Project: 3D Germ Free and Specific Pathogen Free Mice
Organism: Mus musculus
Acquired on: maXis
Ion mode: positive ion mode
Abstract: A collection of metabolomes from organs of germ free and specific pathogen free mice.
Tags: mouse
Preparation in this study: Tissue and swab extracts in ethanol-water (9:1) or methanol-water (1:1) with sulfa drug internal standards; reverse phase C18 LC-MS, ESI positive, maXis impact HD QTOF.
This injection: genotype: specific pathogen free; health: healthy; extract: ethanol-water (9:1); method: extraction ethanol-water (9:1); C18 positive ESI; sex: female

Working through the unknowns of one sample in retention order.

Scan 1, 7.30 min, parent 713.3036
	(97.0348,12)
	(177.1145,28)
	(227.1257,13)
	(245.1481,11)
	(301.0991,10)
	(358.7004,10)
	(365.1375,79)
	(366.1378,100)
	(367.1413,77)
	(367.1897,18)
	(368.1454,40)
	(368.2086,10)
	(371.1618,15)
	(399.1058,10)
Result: No formula scored well. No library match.

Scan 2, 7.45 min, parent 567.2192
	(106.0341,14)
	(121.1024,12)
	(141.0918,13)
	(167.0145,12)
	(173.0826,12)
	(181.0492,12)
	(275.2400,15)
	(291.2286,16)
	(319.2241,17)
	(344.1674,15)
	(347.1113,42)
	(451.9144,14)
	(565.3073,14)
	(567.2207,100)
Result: Tentative composition C29H36NaO10+. The call may need more than this one scan.

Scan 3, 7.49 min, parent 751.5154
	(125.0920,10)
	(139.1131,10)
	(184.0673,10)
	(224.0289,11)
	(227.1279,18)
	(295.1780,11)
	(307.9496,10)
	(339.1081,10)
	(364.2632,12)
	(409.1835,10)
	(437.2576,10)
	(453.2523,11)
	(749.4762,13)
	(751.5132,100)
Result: Tentative composition C37H76NaO13+. This ion alone may not settle the call.
